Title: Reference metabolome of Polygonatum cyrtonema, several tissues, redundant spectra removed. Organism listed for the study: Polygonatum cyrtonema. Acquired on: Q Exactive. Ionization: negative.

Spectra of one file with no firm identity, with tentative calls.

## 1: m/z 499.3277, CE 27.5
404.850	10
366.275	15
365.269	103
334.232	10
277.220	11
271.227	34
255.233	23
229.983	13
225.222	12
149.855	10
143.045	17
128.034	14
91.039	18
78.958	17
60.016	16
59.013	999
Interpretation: Ion formula probably C27H47O8-.

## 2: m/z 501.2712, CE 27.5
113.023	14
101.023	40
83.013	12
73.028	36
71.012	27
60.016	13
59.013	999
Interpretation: Ranked ion formulas (unconfirmed): C26H37N4O6- (score 0.16, explains 94%).

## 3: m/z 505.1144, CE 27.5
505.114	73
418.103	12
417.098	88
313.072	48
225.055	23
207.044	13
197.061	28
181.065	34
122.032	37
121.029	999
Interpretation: Ranked ion formulas (unconfirmed): C28H17N4O6- (score 0.19, explains 88%).

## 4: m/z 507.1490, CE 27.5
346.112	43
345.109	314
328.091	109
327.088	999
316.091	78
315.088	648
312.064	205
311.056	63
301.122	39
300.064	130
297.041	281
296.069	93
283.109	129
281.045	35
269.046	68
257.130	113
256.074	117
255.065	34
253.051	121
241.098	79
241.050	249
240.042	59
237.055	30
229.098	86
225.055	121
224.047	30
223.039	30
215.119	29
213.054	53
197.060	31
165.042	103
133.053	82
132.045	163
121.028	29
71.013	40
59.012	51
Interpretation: [M-H]- of C24H28O12; a weak lead is Pomegralignan, COc1cc(C2Oc3c(OC)cc(C(=O)OC4OC(CO)C(O)C(O)C4O)cc3C2CO)ccc1O or something close to it. (p = 0.51)

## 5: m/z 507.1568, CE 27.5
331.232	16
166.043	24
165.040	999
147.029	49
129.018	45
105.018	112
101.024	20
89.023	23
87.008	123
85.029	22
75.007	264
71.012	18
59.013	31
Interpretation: Ranked ion formulas (unconfirmed): C18H27N4O13- (score 0.21, explains 92%).

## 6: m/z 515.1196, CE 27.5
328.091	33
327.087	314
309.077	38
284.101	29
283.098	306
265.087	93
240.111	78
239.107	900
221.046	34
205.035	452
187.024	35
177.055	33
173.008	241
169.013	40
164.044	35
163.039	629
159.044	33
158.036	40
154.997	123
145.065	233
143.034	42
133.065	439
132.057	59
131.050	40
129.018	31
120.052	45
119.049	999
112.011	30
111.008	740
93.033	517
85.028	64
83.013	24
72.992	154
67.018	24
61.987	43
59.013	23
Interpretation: Ranked ion formulas (unconfirmed): C18H23N6O10S- (score 0.13, explains 94%). Fragments with one fitting formula: 132.057 C7H6N3-.

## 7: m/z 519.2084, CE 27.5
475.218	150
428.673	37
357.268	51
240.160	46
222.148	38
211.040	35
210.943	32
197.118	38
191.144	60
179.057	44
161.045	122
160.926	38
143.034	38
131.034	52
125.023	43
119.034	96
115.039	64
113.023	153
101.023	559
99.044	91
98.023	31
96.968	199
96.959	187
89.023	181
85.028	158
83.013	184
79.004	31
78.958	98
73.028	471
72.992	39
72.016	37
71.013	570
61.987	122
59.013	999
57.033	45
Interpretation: The ion is C23H35O13-.

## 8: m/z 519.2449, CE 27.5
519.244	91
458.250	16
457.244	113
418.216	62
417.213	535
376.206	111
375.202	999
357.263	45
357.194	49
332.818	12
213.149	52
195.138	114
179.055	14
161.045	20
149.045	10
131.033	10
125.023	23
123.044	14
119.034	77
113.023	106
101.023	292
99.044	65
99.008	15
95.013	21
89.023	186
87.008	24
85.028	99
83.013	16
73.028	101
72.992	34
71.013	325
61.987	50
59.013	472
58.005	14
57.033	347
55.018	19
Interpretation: Ranked ion formulas (unconfirmed): C25H35N4O8- (score 0.08, explains 88%).

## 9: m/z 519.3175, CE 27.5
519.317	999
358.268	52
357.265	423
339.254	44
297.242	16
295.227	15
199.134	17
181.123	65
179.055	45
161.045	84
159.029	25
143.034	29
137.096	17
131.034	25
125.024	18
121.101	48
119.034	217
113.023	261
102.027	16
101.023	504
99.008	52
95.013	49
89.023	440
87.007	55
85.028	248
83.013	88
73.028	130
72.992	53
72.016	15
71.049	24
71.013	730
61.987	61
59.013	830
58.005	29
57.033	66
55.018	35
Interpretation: Ranked ion formulas (unconfirmed): C27H43N4O6- (score 0.08, explains 89%). Precursor loses C6H10O5 to 357.265.

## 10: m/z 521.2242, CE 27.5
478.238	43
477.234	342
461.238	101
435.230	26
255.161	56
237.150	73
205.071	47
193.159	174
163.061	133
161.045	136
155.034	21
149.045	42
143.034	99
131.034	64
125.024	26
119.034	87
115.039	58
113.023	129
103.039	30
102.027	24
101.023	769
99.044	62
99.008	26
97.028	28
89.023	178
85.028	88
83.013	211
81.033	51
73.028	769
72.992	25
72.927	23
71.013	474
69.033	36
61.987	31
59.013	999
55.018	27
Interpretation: Ranked ion formulas (unconfirmed): C24H33N4O9- (score 0.09, explains 90%).

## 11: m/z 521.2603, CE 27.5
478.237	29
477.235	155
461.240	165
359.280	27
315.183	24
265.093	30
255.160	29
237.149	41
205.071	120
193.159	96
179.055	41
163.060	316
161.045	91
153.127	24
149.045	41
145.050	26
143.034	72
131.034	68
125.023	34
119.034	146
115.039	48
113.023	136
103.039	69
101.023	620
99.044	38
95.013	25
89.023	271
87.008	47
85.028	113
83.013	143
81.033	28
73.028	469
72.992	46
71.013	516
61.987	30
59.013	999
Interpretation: Ion formula probably C24H41O12-. This spectrum alone may not be enough to confirm it.

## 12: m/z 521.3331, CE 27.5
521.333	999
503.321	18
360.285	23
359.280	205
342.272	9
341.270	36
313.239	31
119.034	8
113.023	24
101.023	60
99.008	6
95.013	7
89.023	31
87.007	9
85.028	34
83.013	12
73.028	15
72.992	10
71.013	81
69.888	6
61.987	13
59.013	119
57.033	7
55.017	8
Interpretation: Ranked ion formulas (unconfirmed): C27H45N4O6- (score 0.22, explains 82%). Precursor loses C6H10O5 to 359.280, C6H12O6 to 341.270.

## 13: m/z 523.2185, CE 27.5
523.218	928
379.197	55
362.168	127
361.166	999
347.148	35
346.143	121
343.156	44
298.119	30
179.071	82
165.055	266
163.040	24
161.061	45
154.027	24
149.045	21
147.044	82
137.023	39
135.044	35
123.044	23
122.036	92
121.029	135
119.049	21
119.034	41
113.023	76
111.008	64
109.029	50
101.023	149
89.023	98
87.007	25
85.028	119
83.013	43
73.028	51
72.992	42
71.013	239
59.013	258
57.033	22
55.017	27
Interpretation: Precursor loses C6H10O5 to 361.166. Fragments with one fitting formula: 122.036 C5H4N3O-.

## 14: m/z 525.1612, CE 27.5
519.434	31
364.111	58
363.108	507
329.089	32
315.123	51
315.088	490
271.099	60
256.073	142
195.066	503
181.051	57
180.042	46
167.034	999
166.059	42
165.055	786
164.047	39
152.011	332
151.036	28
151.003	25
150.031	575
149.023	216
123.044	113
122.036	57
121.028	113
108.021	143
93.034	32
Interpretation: Precursor loses C6H10O5 to 363.108. Fragments with one fitting formula: 150.031 C6H4N3O2-, 122.036 C5H4N3O-, 108.021 C4H2N3O-.

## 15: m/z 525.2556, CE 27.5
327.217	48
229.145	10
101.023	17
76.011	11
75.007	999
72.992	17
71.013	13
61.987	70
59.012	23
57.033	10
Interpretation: Ranked ion formulas (unconfirmed): C24H37N4O9- (score 0.10, explains 78%).

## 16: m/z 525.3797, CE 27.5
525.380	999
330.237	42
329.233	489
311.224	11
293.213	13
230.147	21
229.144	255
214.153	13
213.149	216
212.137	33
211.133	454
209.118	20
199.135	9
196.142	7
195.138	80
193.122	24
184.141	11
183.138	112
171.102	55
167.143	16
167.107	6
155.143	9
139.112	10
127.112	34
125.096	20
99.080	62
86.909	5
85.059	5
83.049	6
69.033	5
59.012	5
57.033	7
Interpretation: Ion formula probably C30H53O7-. (p = 0.55)
